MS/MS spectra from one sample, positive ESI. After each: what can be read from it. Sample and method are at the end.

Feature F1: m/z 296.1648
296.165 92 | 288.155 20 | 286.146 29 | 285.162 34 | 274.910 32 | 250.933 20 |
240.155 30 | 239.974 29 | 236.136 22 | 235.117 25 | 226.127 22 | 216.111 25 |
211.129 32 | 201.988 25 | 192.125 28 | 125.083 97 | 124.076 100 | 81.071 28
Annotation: Best ion formula, uncertain: C19H22NO2+. Much of the strong signal is not assigned to this ion. Retention time: 3.6 min.

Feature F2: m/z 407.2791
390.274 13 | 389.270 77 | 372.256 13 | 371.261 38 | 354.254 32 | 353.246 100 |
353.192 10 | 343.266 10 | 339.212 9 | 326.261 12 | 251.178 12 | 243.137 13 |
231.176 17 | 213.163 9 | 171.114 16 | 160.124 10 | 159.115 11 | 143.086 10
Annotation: [M+H]+ of C24H38O5; best candidate, uncertain: 3-alpha-7-beta-12-keto, CC(CCC(=O)O)C1CCC2C3C(O)CC4CC(O)CCC4(C)C3CC(=O)C12C. Likely class: Steroids and steroid derivatives. (p = 0.53). Retention time: 3.8 min.
Peak assignments: 389.270 C24H37O4+ loss of H2O; 371.261 C24H35O3+ loss of 2 H2O; 353.246 C24H33O2+ loss of 3 H2O; 231.176 C16H23O+; 213.163 C16H21+; 143.086 C11H11+
Possible structures for C24H38O5 [M+H]+ (probability): 3-alpha-7-beta-12-keto, CC(CCC(=O)O)C1CCC2C3C(O)CC4CC(O)CCC4(C)C3CC(=O)C12C 0.53; 3alpha,12beta-Dihydroxy-11-oxo-5beta-cholan-24-oic Acid, CC(CCC(=O)O)C1CCC2C3CCC4CC(O)CCC4(C)C3C(=O)C(O)C12C 0.05; CC(CCC(=O)O)C1CC(=O)C2C3CCC4CC(O)CCC4(C)C3CC(O)C12C 0.04; not listed 0.38

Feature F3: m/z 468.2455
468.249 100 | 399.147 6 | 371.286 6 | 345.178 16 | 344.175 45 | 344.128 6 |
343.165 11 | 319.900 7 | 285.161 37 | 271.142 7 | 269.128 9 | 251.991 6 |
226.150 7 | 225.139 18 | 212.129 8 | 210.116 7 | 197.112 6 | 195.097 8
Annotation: Formula: undetermined. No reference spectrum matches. Retention time: 3.3 min.

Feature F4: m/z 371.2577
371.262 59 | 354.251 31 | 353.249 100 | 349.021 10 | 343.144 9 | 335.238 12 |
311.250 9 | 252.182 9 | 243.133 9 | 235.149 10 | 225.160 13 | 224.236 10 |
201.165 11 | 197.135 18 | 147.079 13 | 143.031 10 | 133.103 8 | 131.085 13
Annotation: Losses from the precursor: 2 H2O to 335.238. By mass alone: 131.085 C10H11+. Formula: undetermined. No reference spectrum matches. Retention time: 3.6 min.

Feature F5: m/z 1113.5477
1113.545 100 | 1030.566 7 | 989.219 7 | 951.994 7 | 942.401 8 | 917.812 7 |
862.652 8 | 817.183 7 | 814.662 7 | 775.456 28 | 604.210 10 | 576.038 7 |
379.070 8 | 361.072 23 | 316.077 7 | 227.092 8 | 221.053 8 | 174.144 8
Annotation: Best ion formula, uncertain: C53H86NaO23+. Retention time: 3.6 min.

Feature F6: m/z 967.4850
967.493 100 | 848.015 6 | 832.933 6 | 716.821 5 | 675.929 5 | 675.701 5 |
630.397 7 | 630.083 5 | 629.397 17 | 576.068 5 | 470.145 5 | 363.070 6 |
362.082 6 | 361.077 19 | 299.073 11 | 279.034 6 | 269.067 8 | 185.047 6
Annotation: Best ion formula, uncertain: C47H76NaO19+. Retention time: 3.7 min.

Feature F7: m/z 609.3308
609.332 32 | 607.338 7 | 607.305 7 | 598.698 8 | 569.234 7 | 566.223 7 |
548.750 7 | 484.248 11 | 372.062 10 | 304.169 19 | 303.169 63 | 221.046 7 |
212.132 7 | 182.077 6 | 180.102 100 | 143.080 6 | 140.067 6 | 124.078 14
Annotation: Best ion formula, uncertain: C33H45N4O7+. Likely class: Tetrapyrroles and derivatives. (p = 0.57). Retention time: 3.8 min.
Peak assignments: 609.332 C33H45N4O7+ (precursor); 304.169 C21H22NO+; 303.169 C17H23N2O3+; 182.077 C4H12N3O5+; 180.102 C10H14NO2+

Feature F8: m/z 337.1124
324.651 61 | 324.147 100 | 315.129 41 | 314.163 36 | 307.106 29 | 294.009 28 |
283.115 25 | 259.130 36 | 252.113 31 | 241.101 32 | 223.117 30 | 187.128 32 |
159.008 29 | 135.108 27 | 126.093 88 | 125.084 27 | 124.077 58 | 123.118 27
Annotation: By mass alone: 124.077 C7H10NO+, 123.118 C9H15+. Formula: undetermined. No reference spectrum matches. Retention time: 3.7 min.

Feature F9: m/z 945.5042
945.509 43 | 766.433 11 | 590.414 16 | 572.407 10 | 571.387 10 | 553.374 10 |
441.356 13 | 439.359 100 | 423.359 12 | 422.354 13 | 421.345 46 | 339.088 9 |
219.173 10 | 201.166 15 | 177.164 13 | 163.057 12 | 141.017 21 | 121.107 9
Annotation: [M+H]+ of C47H76O19; a weak lead is CC1(C)CC2C3=CCC4C5(C)CCC(OC6OC(C(=O)O)C(O)C(O)C6O)C(C)(CO)C5CCC4(C)C3(C)CCC2(C)C(OC2OCC(O)C(OC3OC(CO)C(O)C(O)C3O)C2O)C1O or something close to it. (p = 0.51). Retention time: 3.6 min.
Peak assignments: 945.509 C47H77O19+ (precursor); 571.387 C31H55O9+; 553.374 C31H53O8+; 441.356 C26H49O5+; 439.359 C30H47O2+; 423.359 C30H47O+; 421.345 C30H45O+; 339.088 C19H15O6+; 219.173 C15H23O+; 177.164 C13H21+; 141.017 C6H5O4+
Possible structures for C47H76O19 [M+H]+ (probability): Kudzusaponin SA2, CC1(C)CC2C3=CCC4C5(C)CCC(OC6OC(C(=O)O)C(O)C(O)C6OC6OC(CO)C(O)C(O)C6O)C(C)(CO)C5CCC4(C)C3(C)CCC2(C)C(OC2OCC(O)C(O)C2O)C1O 0.28; CC1(C)CC2C3=CCC4C5(C)CCC(OC6OC(C(=O)O)C(O)C(O)C6OC6OC(CO)C(O)C(O)C6O)C(C)(CO)C5CCC4(C)C3(C)CCC2(C)C(O)C1OC1OCC(O)C(O)C1O 0.15; CC1(C)CC2C3=CCC4C5(C)CCC(OC6OC(C(=O)O)C(O)C(O)C6O)C(C)(CO)C5CCC4(C)C3(C)CCC2(C)C(OC2OCC(O)C(OC3OC(CO)C(O)C(O)C3O)C2O)C1O 0.06; not listed 0.51

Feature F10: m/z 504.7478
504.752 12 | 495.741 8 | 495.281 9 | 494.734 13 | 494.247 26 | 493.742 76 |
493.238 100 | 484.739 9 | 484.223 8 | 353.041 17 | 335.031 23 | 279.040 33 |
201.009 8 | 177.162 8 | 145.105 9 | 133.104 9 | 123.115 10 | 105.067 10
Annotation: Formula: undetermined. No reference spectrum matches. Retention time: 4.0 min.

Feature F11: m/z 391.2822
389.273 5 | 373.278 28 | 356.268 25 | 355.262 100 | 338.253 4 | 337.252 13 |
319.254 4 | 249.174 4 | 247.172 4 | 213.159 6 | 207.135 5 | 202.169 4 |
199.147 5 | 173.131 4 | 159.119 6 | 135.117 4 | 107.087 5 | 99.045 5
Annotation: Ion formula C24H39O4+; adduct and structure open. A better scan would help confirm this. (p = 0.96). Retention time: 4.0 min.
Peak assignments: 355.262 C24H35O2+ loss of 2 H2O; 337.252 C24H33O+ loss of 3 H2O; 199.147 C15H19+; 173.131 C13H17+; 135.117 C10H15+; 107.087 C8H11+; 99.045 C5H7O2+

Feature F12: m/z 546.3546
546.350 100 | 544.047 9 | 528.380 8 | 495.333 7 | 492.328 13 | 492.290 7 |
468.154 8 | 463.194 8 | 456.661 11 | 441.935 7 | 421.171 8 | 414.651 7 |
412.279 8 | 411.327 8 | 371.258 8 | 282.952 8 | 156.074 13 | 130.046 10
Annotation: Best ion formula, uncertain: C30H48N3O6+. A better scan would help confirm this. Retention time: 3.7 min.

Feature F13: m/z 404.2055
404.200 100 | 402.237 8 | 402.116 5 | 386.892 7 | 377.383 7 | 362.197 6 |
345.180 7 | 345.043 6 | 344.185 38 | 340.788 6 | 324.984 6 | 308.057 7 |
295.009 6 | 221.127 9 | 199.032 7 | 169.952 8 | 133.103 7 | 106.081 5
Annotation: Losses from the precursor: C2H2O to 362.197, C2H4O2 to 344.185. By mass alone: 133.103 C10H13+. Formula: undetermined. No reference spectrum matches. Retention time: 3.3 min.

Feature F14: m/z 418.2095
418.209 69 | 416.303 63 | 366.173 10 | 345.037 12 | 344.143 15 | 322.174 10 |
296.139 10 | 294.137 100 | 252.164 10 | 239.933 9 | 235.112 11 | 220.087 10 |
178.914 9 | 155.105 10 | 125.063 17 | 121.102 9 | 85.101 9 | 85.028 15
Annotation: Best ion formula, uncertain: C25H28N3O3+. A better scan would help confirm this. (p = 0.67). Retention time: 3.4 min.
Peak assignments: 418.209 C25H28N3O3+ (precursor); 235.112 C17H15O+; 220.087 C14H10N3+; 121.102 C9H13+; 85.101 C6H13+; 85.028 C4H5O2+
Possible structures (probability): Milveterol, O=CNc1cc(C(O)CNCCc2ccc(NCC(O)c3ccccc3)cc2)ccc1O as [M+H-H2O]+ 0.06; CCc1cc(C(=O)OOCc2ccccc2)c(C)nc1-c1ccc2c(ccn2C)c1 as [M+NH4]+ 0.04; not listed 0.90

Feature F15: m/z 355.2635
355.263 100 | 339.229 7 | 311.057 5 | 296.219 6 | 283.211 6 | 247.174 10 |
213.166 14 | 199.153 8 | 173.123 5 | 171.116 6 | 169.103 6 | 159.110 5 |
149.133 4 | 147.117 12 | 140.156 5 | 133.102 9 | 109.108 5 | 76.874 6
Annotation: Best ion formula, uncertain: C24H35O2+. May be an in-source fragment. Retention time: 3.9 min.

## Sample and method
Organism: Homo sapiens
Mass spectrometer: impact
Study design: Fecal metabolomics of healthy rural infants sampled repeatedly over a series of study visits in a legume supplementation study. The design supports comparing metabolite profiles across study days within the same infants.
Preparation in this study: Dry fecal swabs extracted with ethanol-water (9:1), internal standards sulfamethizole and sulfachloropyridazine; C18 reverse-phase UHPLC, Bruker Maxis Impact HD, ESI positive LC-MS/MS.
Clinical group: healthy
Method: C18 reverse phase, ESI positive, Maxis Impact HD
Time: day 12
Material: feces
Extract: ethanol-water (9:1)
Dataset: Malawi Legume Study
Accession: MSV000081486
